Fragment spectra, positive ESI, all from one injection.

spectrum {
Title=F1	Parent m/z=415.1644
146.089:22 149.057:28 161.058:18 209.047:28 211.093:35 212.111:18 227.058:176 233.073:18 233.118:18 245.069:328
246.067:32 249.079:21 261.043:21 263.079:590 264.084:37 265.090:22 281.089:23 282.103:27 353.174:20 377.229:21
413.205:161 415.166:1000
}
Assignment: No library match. Candidate ion formulas, none certain: C17H27N4O6S+ (85% of fragment height). Eluted at 2.8 min.

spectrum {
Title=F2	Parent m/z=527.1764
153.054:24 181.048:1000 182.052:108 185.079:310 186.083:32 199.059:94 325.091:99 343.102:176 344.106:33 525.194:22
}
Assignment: Tentatively COc1cc(C(=O)OCC2OC(Oc3cc(OC)c(OC)c(OC)c3)C(O)C(O)C2O)cc(OC)c1O or a related isomer (C24H30O13, [M+H]+). Likely class: Tannins. Eluted at 2.9 min.
Peak formulas, by exact mass: 343.102 = C15H19O9+ (C9H12O4 lost) | 325.091 = C15H17O8+ | 199.059 = C9H11O5+ | 185.079 = C9H13O4+ | 181.048 = C9H9O4+
Candidates for C24H30O13 [M+H]+, with the chance of each: COc1cc(C(=O)OCC2OC(Oc3cc(OC)c(OC)c(OC)c3)C(O)C(O)C2O)cc(OC)c1O, p=12% | COc1cc(OC)c(OC2OC(COC(=O)c3cc(OC)c(O)c(OC)c3)C(O)C(O)C2O)c(OC)c1 (in silico), p=4% | none of these, p=84%

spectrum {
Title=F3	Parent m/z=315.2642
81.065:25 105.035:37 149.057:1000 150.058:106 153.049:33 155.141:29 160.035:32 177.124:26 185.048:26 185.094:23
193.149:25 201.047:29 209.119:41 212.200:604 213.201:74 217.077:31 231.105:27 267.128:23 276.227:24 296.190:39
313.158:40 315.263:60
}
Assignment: Composition C17H35N2O3+; not identified further. A better scan would help confirm this. Some main peaks are unassigned, so the spectrum may be mixed. Eluted at 3.3 min.

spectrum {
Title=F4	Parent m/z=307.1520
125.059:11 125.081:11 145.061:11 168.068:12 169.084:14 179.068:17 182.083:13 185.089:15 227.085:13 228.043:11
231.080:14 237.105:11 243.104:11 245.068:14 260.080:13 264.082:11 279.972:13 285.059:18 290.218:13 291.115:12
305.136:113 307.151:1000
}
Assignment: Ion formula probably C15H24NaO5+. A better scan would help confirm this. Eluted at 2.8 min.

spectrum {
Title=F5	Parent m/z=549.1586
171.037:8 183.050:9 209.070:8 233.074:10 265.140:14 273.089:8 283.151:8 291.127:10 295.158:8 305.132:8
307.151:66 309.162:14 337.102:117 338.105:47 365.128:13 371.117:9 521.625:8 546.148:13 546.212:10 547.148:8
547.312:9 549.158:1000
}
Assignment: C24H30NaO13+; most likely C24H30O13 as [M+Na]+. No structure assigned. Another ion of the same compound would help confirm this. Eluted at 2.9 min.
Peak formulas, by exact mass: 549.158 = precursor | 337.102 = C18H18NaO5+ | 183.050 = C5H11O7+

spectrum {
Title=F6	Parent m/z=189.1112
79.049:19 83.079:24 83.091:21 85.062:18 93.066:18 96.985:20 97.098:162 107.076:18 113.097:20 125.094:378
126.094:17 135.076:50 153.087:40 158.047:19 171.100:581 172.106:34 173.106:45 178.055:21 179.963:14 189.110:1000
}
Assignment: Tentatively Azelaic acid, O=C(O)CCCCCCCC(=O)O (C9H16O4, [M+H]+). Likely class: Fatty Acyls. A better scan would help confirm this. Eluted at 2.8 min.
Peak formulas, by exact mass: 189.110 = precursor | 171.100 = C9H15O3+ (H2O lost)
Candidates for C9H16O4 [M+H]+, with the chance of each: Azelaic acid, O=C(O)CCCCCCCC(=O)O, p=64% | none of these, p=36%

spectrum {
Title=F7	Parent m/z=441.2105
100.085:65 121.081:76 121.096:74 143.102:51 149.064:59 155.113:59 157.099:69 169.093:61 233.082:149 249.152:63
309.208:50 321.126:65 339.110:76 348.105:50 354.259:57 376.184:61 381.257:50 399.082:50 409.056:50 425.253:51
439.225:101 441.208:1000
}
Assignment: Composition C20H34NaO9+; not identified further. A better scan would help confirm this. Eluted at 3.4 min.

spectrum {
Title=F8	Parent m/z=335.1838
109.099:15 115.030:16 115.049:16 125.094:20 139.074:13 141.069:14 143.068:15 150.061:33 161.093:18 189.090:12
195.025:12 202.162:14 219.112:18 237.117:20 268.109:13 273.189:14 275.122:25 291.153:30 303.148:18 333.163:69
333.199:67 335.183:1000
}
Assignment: Ion formula probably C17H28NaO5+. Another ion of the same compound would help confirm this. Eluted at 3.2 min.

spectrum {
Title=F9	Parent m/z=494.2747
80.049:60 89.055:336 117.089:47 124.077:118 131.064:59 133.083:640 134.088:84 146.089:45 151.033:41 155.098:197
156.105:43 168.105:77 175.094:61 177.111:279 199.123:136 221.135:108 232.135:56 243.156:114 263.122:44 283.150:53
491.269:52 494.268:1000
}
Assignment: Ion formula probably C26H40NO8+. Another ion of the same compound would help confirm this. Eluted at 2.9 min.

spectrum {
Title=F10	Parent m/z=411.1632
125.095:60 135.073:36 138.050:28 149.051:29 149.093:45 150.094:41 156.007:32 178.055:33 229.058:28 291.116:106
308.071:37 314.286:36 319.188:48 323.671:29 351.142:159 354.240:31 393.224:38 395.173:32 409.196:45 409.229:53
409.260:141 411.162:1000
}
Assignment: Ion formula probably C18H28NaO9+. A better scan would help confirm this. Eluted at 3.3 min.

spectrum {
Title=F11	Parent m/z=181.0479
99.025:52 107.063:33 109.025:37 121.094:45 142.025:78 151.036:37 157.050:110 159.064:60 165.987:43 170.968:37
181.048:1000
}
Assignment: Ion formula probably C9H9O4+. May be an in-source fragment. Eluted at 2.9 min.

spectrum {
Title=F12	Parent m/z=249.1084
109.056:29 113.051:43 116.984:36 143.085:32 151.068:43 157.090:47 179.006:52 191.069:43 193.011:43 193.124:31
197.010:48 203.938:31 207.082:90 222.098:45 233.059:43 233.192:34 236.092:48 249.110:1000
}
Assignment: Ion formula probably C12H18NaO4+. Another ion of the same compound would help confirm this. Eluted at 3.2 min.

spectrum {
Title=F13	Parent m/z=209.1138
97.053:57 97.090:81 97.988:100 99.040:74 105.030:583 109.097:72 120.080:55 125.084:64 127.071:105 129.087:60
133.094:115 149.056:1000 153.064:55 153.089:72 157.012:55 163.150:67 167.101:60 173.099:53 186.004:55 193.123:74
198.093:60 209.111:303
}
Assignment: Ion formula probably C10H18NaO3+. A better scan would help confirm this. Eluted at 3.1 min.
Peak formulas, by exact mass: 209.111 = precursor | 149.056 = C7H10NaO2+ (C3H8O lost) | 127.071 = C5H12NaO2+ (C5H6O lost) | 105.030 = C5H6NaO+ (C5H12O2 lost) | 99.040 = C3H8NaO2+ (C7H10O lost)
Candidates for C10H18O3 [M+Na]+, with the chance of each: Cyclobutyrol, CCC(C(=O)O)C1(O)CCCCC1, p=7% | 2-propoxycyclohexane-1-carboxylic acid, CCCOC1CCCCC1C(=O)O, p=3% | none of these, p=90%

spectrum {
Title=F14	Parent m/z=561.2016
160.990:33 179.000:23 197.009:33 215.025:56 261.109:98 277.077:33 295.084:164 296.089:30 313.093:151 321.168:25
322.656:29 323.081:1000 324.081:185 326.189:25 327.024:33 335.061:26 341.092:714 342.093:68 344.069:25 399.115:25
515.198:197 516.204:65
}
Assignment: Ion formula probably C29H29F4N2O5+. A better scan would help confirm this. Eluted at 3.4 min.
Peak formulas, by exact mass: 515.198 = C28H27F4N2O3+ (CH2O2 lost)

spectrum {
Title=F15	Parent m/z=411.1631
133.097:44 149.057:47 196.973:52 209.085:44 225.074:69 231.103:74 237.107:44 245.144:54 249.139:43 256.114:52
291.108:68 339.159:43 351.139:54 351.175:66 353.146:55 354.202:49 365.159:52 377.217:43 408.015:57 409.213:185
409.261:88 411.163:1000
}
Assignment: Ion formula probably C18H28NaO9+. A better scan would help confirm this. Eluted at 3.3 min.

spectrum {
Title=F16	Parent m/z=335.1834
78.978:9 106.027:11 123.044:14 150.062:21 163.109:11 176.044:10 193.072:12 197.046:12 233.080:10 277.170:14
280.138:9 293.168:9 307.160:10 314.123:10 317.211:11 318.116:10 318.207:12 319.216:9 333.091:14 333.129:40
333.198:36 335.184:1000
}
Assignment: Ion formula probably C17H28NaO5+. Another ion of the same compound would help confirm this. Eluted at 3.2 min.

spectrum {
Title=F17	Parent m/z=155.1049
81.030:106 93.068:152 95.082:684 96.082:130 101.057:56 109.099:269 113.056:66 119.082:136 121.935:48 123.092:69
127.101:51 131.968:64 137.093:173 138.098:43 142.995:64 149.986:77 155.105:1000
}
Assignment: Composition C9H15O2+; not identified further. A better scan would help confirm this. Eluted at 3.2 min.

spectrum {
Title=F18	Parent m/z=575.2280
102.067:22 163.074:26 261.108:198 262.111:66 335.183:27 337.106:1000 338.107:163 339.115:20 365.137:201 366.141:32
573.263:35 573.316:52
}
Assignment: Ion formula probably C31H36NaO9+. Eluted at 3.4 min.
Peak formulas, by exact mass: 261.108 = C13H18NaO4+

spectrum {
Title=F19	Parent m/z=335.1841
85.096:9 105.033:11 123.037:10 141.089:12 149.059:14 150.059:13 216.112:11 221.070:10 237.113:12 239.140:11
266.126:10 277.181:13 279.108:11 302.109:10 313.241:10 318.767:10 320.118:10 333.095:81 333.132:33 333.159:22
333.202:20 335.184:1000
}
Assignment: Ion formula probably C17H28NaO5+. Another ion of the same compound would help confirm this. Eluted at 3.3 min.

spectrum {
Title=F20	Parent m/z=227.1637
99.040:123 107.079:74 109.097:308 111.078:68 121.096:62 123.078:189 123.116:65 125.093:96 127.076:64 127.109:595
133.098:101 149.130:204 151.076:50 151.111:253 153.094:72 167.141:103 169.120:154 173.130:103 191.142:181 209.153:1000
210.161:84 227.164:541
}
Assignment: C13H23O3+; most likely C13H22O3 as [M+H]+. No structure assigned. A better scan would help confirm this. Eluted at 2.7 min.
Peak formulas, by exact mass: 227.164 = precursor | 209.153 = C13H21O2+ (H2O lost) | 191.142 = C13H19O+ (2 H2O lost) | 169.120 = C10H17O2+ (C3H6O lost) | 167.141 = C11H19O+ (C2H4O2 lost) | 151.111 = C10H15O+ (C3H8O2 lost) | 127.076 = C7H11O2+ (C6H12O lost) | 123.116 = C9H15+ (C4H8O3 lost)

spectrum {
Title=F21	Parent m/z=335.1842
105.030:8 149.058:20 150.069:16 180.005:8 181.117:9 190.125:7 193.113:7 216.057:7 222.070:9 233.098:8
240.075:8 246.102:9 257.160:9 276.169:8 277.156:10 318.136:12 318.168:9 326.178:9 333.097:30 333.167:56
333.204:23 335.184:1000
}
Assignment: Ion formula probably C17H28NaO5+. Another ion of the same compound would help confirm this. Eluted at 3.3 min.

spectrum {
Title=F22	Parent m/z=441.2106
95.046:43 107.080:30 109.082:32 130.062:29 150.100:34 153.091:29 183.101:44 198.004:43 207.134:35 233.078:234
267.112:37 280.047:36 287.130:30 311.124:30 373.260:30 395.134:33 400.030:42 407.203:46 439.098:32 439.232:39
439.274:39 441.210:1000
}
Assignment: Composition C20H34NaO9+; not identified further. A better scan would help confirm this. Eluted at 3.3 min.

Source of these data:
Source: Homo sapiens
Instrument: maXis
Run details: clinical group: healthy; material: skin
Study: DrugMetabolism
Keywords: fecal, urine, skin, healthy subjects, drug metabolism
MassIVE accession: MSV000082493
